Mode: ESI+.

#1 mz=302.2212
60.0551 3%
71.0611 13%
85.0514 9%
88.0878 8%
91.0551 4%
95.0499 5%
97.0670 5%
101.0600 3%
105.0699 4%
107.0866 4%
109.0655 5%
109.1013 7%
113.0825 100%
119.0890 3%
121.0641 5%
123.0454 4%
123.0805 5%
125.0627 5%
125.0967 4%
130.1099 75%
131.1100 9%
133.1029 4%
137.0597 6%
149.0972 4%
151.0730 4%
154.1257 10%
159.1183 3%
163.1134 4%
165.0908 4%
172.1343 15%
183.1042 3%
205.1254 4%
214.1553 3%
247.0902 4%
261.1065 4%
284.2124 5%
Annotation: By mass alone: 88.0878 C3H10N3+, 71.0611 C3H7N2+. Tentative formulas, best first: C18H28N3O+ (75% of fragment height). It comes off at 3.2 min.

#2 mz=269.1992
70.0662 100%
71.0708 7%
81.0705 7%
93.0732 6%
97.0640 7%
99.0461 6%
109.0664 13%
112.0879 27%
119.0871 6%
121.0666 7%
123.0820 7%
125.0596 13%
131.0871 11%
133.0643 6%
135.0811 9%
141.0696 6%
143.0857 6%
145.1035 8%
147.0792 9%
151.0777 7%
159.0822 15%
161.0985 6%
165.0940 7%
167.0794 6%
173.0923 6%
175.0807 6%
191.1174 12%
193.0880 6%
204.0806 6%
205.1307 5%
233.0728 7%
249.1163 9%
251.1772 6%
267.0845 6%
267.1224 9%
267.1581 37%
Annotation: By mass alone: 81.0705 C6H9+, 70.0662 C4H8N+. Commonly read as 70.0662 (proline immonium), though other structures fit. It comes off at 2.9 min.

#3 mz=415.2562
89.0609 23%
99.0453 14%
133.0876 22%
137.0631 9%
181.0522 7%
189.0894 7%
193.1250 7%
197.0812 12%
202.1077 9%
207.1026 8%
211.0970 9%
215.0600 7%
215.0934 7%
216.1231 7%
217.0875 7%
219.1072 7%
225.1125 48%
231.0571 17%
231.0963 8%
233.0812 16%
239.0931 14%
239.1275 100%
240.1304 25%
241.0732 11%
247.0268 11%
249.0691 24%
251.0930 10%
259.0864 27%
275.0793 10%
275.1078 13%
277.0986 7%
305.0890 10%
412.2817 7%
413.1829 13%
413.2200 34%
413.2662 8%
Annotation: Composition C18H39O10+; not identified further. A better scan would help confirm this. Much of the strong signal is not assigned to this ion. It comes off at 3.0 min.

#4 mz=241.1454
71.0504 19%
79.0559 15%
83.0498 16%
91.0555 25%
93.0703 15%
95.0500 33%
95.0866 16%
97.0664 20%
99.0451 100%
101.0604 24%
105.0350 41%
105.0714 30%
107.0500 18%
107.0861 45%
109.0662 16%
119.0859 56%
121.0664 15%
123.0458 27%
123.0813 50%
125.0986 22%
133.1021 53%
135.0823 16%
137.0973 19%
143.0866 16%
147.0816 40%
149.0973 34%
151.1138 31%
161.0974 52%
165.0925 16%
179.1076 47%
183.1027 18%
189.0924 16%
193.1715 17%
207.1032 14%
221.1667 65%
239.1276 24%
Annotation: Neutral losses: C6H10O4 to 95.0866. Peaks explained: 133.1021 C10H13+, 119.0859 C9H11+, 99.0451 C5H7O2+. Tentative composition C13H21O4+. It comes off at 3.2 min.

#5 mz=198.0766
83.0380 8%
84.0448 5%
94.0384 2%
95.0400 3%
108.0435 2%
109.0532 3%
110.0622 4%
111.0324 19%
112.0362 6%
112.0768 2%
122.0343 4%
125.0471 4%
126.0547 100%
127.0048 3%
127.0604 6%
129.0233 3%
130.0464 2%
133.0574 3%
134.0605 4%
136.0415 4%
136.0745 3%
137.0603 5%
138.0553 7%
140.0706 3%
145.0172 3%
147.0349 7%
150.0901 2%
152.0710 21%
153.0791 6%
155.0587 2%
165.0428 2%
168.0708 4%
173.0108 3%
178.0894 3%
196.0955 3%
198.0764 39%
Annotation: Neutral losses: CH2O2 to 152.0710. Main product ions: 152.0710 C8H10NO2+, 126.0547 C6H8NO2+. Tentative composition C9H12NO4+. It comes off at 0.4 min.

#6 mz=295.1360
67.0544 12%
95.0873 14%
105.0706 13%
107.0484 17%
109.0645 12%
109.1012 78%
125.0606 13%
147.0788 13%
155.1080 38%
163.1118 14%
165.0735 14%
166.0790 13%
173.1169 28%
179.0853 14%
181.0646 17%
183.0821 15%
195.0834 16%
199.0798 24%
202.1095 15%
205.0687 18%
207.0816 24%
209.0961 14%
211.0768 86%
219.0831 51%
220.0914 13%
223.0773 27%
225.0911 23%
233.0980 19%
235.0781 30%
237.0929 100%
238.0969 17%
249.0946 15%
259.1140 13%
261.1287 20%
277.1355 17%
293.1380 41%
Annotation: Neutral losses: 2 H2O to 259.1140, C2H6O to 249.0946. By mass alone: 95.0873 C7H11+. Tentative formulas, best first: C16H23O3S+ (78% of fragment height); C19H19O3+ (79% of fragment height). It comes off at 3.2 min.

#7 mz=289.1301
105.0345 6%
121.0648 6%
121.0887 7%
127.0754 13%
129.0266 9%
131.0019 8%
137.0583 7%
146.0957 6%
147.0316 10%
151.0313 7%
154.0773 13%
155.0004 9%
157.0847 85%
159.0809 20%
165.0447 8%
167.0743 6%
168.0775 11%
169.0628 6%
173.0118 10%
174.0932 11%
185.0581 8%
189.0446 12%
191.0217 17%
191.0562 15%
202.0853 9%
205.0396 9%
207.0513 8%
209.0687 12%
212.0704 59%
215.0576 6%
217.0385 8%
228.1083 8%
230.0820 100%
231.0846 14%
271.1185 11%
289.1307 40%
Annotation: Neutral losses: H2O to 271.1185. Main product ions: 230.0820 C13H12NO3+, 212.0704 C13H10NO2+, 191.0562 C8H7N4O2+, 174.0932 C11H12NO+, 159.0809 C11H11O+, 127.0754 C7H11O2+. Tentative composition C14H17N4O3+. It comes off at 0.7 min.

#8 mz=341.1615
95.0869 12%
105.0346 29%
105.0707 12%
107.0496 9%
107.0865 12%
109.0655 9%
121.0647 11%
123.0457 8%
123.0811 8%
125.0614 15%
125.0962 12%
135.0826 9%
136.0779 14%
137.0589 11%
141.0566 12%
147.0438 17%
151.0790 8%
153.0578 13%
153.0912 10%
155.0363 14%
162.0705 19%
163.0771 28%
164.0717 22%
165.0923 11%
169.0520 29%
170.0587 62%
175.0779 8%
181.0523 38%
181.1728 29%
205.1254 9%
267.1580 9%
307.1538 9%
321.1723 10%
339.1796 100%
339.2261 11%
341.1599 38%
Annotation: By mass alone: 107.0865 C8H11+, 95.0869 C7H11+. It comes off at 3.7 min.

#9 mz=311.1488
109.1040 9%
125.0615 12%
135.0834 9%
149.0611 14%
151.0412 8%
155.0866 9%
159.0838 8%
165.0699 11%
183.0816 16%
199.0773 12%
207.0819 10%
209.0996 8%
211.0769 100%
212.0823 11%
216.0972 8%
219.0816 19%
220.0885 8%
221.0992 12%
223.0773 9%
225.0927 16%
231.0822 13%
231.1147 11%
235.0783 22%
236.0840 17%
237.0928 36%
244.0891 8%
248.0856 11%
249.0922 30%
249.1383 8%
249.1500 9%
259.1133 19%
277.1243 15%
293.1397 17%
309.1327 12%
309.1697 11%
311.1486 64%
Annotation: Neutral losses: H2O to 293.1397. Tentative composition C14H24NaO6+. The call may need more than this one scan. Much of the strong signal is not assigned to this ion. It comes off at 3.2 min.

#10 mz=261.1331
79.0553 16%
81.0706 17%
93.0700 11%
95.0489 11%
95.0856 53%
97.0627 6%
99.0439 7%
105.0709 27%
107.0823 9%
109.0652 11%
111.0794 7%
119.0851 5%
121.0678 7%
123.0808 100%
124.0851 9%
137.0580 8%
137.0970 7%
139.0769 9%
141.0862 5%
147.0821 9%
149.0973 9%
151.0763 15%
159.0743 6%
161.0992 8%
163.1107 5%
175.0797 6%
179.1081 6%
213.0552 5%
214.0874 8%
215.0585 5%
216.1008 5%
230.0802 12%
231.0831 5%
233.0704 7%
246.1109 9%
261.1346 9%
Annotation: Neutral losses: C6H12O6 to 81.0706. Tentative composition C12H21O6+. A better scan would help confirm this. It comes off at 2.8 min.

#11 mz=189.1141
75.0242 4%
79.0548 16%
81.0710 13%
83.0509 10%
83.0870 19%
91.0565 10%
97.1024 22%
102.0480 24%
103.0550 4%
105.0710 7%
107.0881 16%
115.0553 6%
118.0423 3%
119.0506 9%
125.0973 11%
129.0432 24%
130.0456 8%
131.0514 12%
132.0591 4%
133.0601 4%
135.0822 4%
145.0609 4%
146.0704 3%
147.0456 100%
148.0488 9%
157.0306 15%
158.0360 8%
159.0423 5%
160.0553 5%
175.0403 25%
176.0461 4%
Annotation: Neutral losses: CH2O2 + H2O to 125.0973. Fragments: 125.0973 C8H13O+, 97.1024 C7H13+, 83.0870 C6H11+, 83.0509 C5H7O+, 81.0710 C6H9+, 79.0548 C6H7+. Composition C9H17O4+; not identified further. Much of the strong signal is not assigned to this ion. It comes off at 3.5 min.

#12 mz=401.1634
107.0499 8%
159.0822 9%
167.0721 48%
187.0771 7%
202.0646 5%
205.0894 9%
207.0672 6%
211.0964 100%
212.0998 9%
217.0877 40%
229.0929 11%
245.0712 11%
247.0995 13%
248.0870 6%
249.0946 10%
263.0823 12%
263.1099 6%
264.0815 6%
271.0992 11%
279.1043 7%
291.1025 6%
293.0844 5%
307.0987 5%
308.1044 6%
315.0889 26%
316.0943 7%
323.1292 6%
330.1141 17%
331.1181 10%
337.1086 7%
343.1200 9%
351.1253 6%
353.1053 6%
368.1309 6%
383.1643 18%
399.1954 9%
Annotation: Tentative composition C22H25O7+. This ion alone may not settle the call. It comes off at 3.5 min.

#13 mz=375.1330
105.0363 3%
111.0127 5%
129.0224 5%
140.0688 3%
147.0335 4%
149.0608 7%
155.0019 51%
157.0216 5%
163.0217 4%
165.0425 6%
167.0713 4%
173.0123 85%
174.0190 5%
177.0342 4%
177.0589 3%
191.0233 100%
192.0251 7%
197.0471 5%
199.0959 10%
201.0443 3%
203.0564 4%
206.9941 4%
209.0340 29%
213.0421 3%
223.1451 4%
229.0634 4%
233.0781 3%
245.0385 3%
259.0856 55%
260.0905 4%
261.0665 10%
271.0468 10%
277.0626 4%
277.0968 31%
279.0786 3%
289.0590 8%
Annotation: Reads as metal adduct ion. It comes off at 0.5 min.

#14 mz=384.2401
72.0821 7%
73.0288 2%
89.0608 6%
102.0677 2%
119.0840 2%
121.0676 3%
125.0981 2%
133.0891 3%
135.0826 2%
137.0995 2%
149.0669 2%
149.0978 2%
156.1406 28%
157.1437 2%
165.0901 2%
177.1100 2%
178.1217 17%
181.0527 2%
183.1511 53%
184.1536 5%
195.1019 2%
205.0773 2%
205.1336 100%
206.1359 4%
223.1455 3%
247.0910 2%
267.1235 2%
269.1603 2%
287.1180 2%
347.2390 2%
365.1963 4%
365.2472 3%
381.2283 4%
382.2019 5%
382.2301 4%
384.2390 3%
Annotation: By mass alone: 89.0608 C4H9O2+, 72.0821 C4H10N+. It comes off at 3.7 min.

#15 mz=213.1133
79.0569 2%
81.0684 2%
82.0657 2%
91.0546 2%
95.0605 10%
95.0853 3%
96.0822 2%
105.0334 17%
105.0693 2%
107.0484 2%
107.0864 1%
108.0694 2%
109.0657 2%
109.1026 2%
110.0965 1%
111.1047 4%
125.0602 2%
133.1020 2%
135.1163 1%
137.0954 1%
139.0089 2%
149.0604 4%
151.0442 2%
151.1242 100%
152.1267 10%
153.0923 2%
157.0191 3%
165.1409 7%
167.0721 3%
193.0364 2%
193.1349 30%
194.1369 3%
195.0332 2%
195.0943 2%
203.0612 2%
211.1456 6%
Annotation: Tentative composition C11H17O4+. This ion alone may not settle the call. Much of the strong signal is not assigned to this ion. It comes off at 3.0 min.

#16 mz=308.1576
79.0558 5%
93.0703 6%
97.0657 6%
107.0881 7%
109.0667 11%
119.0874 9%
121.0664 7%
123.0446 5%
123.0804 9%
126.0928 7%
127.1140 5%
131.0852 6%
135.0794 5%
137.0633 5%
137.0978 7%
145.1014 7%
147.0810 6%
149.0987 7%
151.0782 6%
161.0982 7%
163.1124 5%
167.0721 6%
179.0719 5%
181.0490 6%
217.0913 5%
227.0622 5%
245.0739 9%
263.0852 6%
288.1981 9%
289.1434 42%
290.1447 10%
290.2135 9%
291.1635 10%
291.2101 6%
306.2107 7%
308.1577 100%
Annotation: By mass alone: 137.0978 C9H13O+, 109.0667 C7H9O+, 79.0558 C6H7+. It comes off at 3.6 min.

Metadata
Organism or sample type: Homo sapiens
Instrument: impact
Preparation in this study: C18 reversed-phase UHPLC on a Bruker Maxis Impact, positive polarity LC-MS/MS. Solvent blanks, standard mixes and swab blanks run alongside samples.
Sample metadata: material: Urine; method: C18 RP-UHPLC, positive mode, Bruker Maxis Impact
Project: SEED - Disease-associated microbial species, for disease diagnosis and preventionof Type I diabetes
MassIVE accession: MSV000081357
